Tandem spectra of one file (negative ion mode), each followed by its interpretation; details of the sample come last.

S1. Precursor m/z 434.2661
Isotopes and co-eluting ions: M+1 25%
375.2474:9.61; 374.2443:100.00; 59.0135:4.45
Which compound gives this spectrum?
Likely formula C21H33N3O3 ([M+CH3COO]-, ion C23H36N3O5-). Likely class: Benzene and substituted derivatives. Eluted at 1.2 min. Collision energy 35.
Annotated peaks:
- 59.0135: C2H3O2-
- 374.2443: C21H32N3O3- (loss of C2H4O2)
Structure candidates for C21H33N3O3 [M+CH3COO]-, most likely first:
- CC(C)(C)C(=O)Nc1cc(NC(=O)C(C)(C)C)cc(NC(=O)C(C)(C)C)c1: 0.31
- N-[3,5-bis(3-methylbutanoylamino)phenyl]-3-methylbutanamide, CC(C)CC(=O)Nc1cc(NC(=O)CC(C)C)cc(NC(=O)CC(C)C)c1: 0.04
- not listed: 0.65

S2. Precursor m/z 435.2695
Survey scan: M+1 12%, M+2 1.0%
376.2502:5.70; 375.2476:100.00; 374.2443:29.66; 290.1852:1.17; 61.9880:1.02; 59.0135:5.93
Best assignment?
Best ion formula, uncertain: C23H36N3O5-. The selected precursor is its M+1 isotope peak. Eluted at 1.2 min. Collision energy 35.

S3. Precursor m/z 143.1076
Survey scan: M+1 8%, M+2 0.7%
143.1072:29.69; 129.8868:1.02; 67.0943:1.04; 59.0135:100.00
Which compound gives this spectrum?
Likely formula C8H16O2 ([M-H]-, ion C8H15O2-). Eluted at 1.2 min. Collision energy 35.
Annotated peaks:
- 59.0135: C2H3O2- (loss of C6H12)
- 143.1072: C8H15O2- precursor
Structure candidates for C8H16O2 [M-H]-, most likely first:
- Hexyl acetate, CCCCCCOC(C)=O: 0.25
- not listed: 0.75

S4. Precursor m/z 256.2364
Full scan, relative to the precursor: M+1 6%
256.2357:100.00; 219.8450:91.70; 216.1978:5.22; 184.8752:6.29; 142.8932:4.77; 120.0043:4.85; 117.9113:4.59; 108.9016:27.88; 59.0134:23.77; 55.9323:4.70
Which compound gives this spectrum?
Ion formula C16H31O2-; adduct and structure open. The selected precursor is its M+1 isotope peak. Eluted at 1.3 min. Collision energy 35.

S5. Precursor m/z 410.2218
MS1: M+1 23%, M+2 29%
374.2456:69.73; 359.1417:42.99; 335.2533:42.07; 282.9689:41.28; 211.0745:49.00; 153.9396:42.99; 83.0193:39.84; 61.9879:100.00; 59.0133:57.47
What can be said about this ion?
Best ion formula, uncertain: C21H33ClN3O3-. Another ion of the same compound would help confirm this. Eluted at 1.2 min. Collision energy 35.

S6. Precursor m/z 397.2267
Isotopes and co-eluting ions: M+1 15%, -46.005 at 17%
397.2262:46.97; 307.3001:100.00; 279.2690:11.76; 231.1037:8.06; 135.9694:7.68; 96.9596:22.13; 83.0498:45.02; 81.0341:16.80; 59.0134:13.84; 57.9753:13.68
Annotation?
Ion formula C18H37O7S-; adduct and structure open. This scan alone may not settle the call. Eluted at 1.1 min. Collision energy 35.

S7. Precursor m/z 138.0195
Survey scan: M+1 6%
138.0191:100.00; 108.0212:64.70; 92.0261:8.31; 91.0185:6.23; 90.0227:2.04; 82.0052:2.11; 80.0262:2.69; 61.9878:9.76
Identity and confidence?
Ion formula C6H4NO3-; adduct and structure open. Eluted at 1.3 min. Collision energy 35.

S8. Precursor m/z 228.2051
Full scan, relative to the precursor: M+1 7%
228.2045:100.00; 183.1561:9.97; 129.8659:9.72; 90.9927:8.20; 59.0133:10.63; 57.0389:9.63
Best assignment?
Ion formula C14H27O2-; adduct and structure open. The selected precursor is its M+1 isotope peak. Eluted at 1.3 min. Collision energy 35.

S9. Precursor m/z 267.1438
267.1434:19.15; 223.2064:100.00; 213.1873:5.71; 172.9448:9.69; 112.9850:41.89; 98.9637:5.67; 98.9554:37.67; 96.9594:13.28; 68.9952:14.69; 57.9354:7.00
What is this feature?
Best ion formula, uncertain: C12H24FO3S-. The spectrum may be mixed. Eluted at 1.0 min. Collision energy 35.

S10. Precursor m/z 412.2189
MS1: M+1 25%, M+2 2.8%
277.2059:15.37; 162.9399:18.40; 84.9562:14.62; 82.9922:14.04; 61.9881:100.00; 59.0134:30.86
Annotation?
Best ion formula, uncertain: C21H33ClN3O3-. The selected precursor is its M+2 isotope peak. Eluted at 1.2 min. Collision energy 35.

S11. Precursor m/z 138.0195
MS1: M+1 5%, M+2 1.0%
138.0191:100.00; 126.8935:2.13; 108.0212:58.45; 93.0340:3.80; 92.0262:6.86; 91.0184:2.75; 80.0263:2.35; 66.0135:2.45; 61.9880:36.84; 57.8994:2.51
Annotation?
Ion formula C6H4NO3-; adduct and structure open. Eluted at 1.2 min. Collision energy 35.

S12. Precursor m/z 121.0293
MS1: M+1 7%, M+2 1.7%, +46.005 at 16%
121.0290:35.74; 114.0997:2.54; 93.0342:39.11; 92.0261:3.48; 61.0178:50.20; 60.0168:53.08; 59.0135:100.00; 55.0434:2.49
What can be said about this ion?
Likely formula C7H6O2 ([M-H]-, ion C7H5O2-). Eluted at 1.3 min. Collision energy 35.

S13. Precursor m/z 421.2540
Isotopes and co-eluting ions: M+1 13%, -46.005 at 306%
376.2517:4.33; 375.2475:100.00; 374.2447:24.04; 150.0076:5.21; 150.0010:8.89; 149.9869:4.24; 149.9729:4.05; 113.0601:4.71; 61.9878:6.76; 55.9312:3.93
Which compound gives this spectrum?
Ion formula C22H34N3O5-; adduct and structure open. The selected precursor is its M+1 isotope peak. Eluted at 1.3 min. Collision energy 35.

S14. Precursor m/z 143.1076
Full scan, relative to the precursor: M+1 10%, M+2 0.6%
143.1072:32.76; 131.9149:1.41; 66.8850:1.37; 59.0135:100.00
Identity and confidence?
Likely formula C8H16O2 ([M-H]-, ion C8H15O2-). Eluted at 1.3 min. Collision energy 35.
Annotated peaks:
- 59.0135: C2H3O2- (loss of C6H12)
- 143.1072: C8H15O2- precursor
Structure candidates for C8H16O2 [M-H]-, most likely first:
- Hexyl acetate, CCCCCCOC(C)=O: 0.25
- not listed: 0.75

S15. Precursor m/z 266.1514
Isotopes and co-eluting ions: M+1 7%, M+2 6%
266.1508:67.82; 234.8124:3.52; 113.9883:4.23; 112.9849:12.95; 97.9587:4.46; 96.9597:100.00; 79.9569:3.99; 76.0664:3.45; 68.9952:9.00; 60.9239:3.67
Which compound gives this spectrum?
Likely Dodecyl sulfate, CCCCCCCCCCCCOS(=O)(=O)O or a close isomer (C12H26O4S, [M-H]-). Likely class: Organic sulfuric acids and derivatives. The selected precursor is its M+1 isotope peak. Eluted at 1.0 min. Collision energy 35.

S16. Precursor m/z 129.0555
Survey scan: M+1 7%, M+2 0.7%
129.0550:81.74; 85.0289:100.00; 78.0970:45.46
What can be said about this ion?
Ion formula C6H9O3-; adduct and structure open. This scan alone may not settle the call. Eluted at 1.2 min. Collision energy 35.
Annotated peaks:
- 85.0289: C4H5O2- (loss of C2H4O)
- 129.0550: C6H9O3- precursor

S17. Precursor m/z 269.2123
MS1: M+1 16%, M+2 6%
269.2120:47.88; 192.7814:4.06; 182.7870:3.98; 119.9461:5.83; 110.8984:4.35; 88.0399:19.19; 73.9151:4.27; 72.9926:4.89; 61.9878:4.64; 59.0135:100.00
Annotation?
Ion formula C16H29O3-; adduct and structure open. This scan alone may not settle the call. Eluted at 1.2 min. Collision energy 35.
Annotated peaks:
- 59.0135: C2H3O2-
- 72.9926: C2HO3-
- 269.2120: C16H29O3- precursor

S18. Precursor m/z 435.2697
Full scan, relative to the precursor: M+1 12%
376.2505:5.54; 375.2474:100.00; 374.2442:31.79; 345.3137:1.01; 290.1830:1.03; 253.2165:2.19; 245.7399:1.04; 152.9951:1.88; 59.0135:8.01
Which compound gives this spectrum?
Best ion formula, uncertain: C23H36N3O5-. The selected precursor is its M+1 isotope peak. Eluted at 1.3 min. Collision energy 35.

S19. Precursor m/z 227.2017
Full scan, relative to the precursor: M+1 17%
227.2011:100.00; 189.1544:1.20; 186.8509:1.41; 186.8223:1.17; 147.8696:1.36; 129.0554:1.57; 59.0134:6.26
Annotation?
Likely formula C14H28O2 ([M-H]-, ion C14H27O2-). Eluted at 1.3 min. Collision energy 35.

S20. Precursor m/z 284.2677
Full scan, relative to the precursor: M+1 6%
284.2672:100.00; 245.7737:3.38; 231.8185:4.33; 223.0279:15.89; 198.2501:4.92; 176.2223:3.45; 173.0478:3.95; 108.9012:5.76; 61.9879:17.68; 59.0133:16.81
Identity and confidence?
Ion formula C18H35O2-; adduct and structure open. The selected precursor is its M+1 isotope peak. Eluted at 1.2 min. Collision energy 35.

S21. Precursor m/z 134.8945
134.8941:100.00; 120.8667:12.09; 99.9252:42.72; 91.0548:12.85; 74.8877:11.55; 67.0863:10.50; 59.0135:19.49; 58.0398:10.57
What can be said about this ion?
Unassigned. Eluted at 1.3 min. Collision energy 35.

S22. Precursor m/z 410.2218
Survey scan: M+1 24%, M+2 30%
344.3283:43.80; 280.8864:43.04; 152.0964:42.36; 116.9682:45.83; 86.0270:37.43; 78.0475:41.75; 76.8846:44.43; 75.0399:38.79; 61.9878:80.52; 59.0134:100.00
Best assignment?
Best ion formula, uncertain: C21H33ClN3O3-. Another ion of the same compound would help confirm this. Eluted at 1.3 min. Collision energy 35.
Annotated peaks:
- 59.0134: C2H3O2-
- 78.0475: C6H6-•
- 152.0964: C5H15ClN3-

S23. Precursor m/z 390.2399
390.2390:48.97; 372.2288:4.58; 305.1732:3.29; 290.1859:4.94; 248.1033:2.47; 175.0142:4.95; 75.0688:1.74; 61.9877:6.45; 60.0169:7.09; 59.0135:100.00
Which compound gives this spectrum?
Ranked ion formulas (unconfirmed): C21H32N3O4-, score 0.94. If right, neutral C21H33N3O4, [M-H]-. Assuming C21H32N3O4-: main product ions: 372.2288 C21H30N3O3-, 290.1859 C16H24N3O2-, 59.0135 C2H3O2-. The spectrum may be mixed. Eluted at 1.2 min. Collision energy 35.

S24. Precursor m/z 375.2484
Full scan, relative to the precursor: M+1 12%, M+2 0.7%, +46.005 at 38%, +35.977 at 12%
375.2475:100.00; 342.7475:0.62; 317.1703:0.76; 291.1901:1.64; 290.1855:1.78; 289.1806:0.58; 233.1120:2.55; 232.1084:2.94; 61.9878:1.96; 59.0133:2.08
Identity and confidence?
Best ion formula, uncertain: C21H32N3O3-. Likely class: Benzene and substituted derivatives. The selected precursor is its M+1 isotope peak. Eluted at 1.2 min. Collision energy 35.

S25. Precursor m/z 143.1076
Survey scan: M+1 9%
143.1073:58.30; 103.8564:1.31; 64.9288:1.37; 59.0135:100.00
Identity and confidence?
Likely formula C8H16O2 ([M-H]-, ion C8H15O2-). Eluted at 1.2 min. Collision energy 35.
Annotated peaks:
- 59.0135: C2H3O2- (loss of C6H12)
- 143.1073: C8H15O2- precursor
Structure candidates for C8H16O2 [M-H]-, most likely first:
- Hexyl acetate, CCCCCCOC(C)=O: 0.25
- not listed: 0.75

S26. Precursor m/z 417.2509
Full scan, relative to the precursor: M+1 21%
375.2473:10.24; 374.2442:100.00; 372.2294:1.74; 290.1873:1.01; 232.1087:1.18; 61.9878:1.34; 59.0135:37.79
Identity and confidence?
Neutral losses: HNCO to 374.2442. Ranked ion formulas (unconfirmed): C22H33N4O4-, score 0.82. If right, neutral C22H34N4O4, [M-H]-. Assuming C22H33N4O4-: assigned ions: 374.2442 C21H32N3O3-, 59.0135 C2H3O2-. Eluted at 1.2 min. Collision energy 35.

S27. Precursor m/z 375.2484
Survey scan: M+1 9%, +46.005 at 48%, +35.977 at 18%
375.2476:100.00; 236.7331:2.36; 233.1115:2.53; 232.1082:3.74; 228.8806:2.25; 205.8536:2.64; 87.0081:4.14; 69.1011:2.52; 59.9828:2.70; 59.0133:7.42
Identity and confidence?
Best ion formula, uncertain: C21H32N3O3-. The selected precursor is its M+1 isotope peak. Eluted at 1.3 min. Collision energy 35.

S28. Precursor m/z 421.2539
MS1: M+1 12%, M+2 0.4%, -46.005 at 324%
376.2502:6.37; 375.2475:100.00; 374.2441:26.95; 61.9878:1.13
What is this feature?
Ion formula C22H34N3O5-; adduct and structure open. The selected precursor is its M+1 isotope peak. Eluted at 1.2 min. Collision energy 35.

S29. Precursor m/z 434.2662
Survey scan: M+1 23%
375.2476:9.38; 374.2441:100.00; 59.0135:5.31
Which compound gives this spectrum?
Likely formula C21H33N3O3 ([M+CH3COO]-, ion C23H36N3O5-). Likely class: Benzene and substituted derivatives. Eluted at 1.3 min. Collision energy 35.
Annotated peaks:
- 59.0135: C2H3O2-
- 374.2441: C21H32N3O3- (loss of C2H4O2)
Structure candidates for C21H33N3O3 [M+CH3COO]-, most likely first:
- CC(C)(C)C(=O)Nc1cc(NC(=O)C(C)(C)C)cc(NC(=O)C(C)(C)C)c1: 0.31
- N-[3,5-bis(3-methylbutanoylamino)phenyl]-3-methylbutanamide, CC(C)CC(=O)Nc1cc(NC(=O)CC(C)C)cc(NC(=O)CC(C)C)c1: 0.04
- not listed: 0.65

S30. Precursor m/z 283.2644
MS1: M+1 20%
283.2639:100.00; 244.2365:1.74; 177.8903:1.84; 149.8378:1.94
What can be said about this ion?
Best ion formula, uncertain: C18H35O2-. Eluted at 1.3 min. Collision energy 35.

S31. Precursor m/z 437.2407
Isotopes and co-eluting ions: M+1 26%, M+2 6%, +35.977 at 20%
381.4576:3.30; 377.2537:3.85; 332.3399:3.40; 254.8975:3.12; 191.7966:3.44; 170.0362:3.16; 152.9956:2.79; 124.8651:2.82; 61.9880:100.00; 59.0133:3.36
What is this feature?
Ranked ion formulas (unconfirmed): C21H33N4O6-, score 0.24. Eluted at 1.3 min. Collision energy 35.

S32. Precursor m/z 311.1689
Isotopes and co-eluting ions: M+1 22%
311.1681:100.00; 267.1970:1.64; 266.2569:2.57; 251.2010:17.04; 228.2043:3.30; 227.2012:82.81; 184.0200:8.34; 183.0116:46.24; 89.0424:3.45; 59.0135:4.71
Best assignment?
Best ion formula, uncertain: C17H27O3S-. This spectrum alone may not be enough to confirm it. Eluted at 1.1 min. Collision energy 35.

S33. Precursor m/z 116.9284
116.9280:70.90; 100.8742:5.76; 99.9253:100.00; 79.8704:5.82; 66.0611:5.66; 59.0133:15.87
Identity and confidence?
Likely inorganic or metal-containing ion. Eluted at 1.3 min. Collision energy 35.

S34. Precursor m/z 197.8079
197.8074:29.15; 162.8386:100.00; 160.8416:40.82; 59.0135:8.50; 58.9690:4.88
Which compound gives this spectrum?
Likely inorganic or metal-containing ion. Eluted at 1.3 min. Collision energy 35.

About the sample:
Species: Vibrio cholerae
Instrument: Thermo Fusion Orbitrap
Study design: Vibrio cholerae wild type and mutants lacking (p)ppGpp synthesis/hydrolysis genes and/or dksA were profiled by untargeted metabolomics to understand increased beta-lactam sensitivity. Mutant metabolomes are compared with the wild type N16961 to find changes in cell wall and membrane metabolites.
Material: bacterial cells
Strain: N16961 background
Method: hilic neg
Sample: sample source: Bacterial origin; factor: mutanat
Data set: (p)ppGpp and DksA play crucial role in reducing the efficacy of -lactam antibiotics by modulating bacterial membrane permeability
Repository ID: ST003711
